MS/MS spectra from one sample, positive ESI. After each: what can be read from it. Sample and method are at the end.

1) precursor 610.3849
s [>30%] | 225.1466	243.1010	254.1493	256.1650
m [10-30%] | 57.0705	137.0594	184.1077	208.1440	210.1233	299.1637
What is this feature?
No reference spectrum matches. No confident formula. By mass alone: 57.0705 C4H9+. Eluted at 4.7 min.

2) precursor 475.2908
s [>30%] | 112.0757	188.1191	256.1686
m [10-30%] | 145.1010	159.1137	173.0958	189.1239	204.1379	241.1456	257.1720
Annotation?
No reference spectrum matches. No confident formula. By mass alone: 145.1010 C11H13+. Eluted at 4.7 min.

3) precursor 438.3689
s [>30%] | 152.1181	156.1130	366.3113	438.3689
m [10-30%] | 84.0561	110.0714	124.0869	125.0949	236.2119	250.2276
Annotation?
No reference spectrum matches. No confident formula. By mass alone: 156.1130 C7H14N3O+, 152.1181 C8H14N3+, 124.0869 C6H10N3+, 110.0714 C5H8N3+. Commonly read as 110.0714 (histidine immonium), though other structures fit. Eluted at 4.7 min.

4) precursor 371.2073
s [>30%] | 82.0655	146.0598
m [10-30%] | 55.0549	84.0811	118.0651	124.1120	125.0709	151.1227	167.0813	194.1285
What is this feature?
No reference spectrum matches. No confident formula. By mass alone: 151.1227 C9H15N2+, 124.1120 C8H14N+, 118.0651 C8H8N+, 84.0811 C5H10N+, 82.0655 C5H8N+, 55.0549 C4H7+. Eluted at 4.7 min.

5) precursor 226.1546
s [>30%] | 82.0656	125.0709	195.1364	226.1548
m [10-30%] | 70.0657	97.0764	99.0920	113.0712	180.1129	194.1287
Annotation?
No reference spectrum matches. No confident formula. By mass alone: 113.0712 C5H9N2O+, 99.0920 C5H11N2+, 97.0764 C5H9N2+, 82.0656 C5H8N+, 70.0657 C4H8N+. Commonly read as 70.0657 (proline immonium), though other structures fit. Eluted at 4.7 min.

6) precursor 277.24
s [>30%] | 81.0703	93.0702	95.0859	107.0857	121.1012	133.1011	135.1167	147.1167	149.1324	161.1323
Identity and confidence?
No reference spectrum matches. No confident formula. Eluted at 4.7 min.

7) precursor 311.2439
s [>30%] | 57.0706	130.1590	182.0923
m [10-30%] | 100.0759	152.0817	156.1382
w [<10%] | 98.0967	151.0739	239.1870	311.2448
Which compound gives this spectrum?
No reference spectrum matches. No confident formula. By mass alone: 152.0817 C7H10N3O+, 130.1590 C8H20N+, 100.0759 C5H10NO+, 98.0967 C6H12N+, 57.0706 C4H9+. Eluted at 4.7 min.

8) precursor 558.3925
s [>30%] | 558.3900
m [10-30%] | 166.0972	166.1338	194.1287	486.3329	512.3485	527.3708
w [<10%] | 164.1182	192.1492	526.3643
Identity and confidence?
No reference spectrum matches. No confident formula. By mass alone: 166.1338 C9H16N3+, 166.0972 C8H12N3O+, 164.1182 C9H14N3+. Eluted at 4.7 min.

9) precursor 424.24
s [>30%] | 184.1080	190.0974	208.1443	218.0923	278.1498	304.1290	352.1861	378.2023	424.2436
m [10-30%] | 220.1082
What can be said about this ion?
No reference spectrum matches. No confident formula. Eluted at 4.7 min.

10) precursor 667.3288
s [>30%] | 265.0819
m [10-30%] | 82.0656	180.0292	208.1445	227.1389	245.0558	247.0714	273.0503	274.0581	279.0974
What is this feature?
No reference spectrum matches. No confident formula. By mass alone: 82.0656 C5H8N+. Eluted at 4.8 min.

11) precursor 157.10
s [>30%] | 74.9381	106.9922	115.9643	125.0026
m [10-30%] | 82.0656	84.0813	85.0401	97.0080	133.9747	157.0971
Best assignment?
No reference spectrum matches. No confident formula. Eluted at 4.8 min.

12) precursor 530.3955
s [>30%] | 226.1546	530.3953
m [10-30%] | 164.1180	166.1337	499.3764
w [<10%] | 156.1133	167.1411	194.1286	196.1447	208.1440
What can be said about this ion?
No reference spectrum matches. No confident formula. By mass alone: 166.1337 C9H16N3+, 164.1180 C9H14N3+, 156.1133 C7H14N3O+. Eluted at 4.8 min.

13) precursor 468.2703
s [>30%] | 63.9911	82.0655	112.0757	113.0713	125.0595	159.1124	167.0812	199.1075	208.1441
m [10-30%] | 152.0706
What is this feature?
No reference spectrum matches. No confident formula. By mass alone: 113.0713 C5H9N2O+, 112.0757 C6H10NO+, 82.0655 C5H8N+. Eluted at 4.8 min.

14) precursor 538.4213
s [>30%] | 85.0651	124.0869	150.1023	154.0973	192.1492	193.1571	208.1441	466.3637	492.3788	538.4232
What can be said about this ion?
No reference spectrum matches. No confident formula. By mass alone: 154.0973 C7H12N3O+, 150.1023 C8H12N3+, 124.0869 C6H10N3+, 85.0651 C5H9O+. Eluted at 4.8 min.

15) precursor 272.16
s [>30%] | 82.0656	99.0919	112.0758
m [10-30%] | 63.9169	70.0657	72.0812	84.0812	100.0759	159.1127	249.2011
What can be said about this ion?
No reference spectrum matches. No confident formula. By mass alone: 112.0758 C6H10NO+, 100.0759 C5H10NO+, 99.0919 C5H11N2+, 84.0812 C5H10N+, 82.0656 C5H8N+, 72.0812 C4H10N+, 70.0657 C4H8N+. Commonly read as 84.0812 (lysine or pipecolate immonium), 70.0657 (proline immonium), though other structures fit. Eluted at 4.8 min.

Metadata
Sample origin: Euphorbiaceae
Instrument: Q-Exactive Plus
Preparation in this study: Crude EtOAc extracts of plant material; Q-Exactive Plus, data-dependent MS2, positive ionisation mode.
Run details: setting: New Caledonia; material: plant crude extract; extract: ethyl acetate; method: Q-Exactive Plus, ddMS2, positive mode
Study: New Caledonian Euphorbiaceae part1
Repository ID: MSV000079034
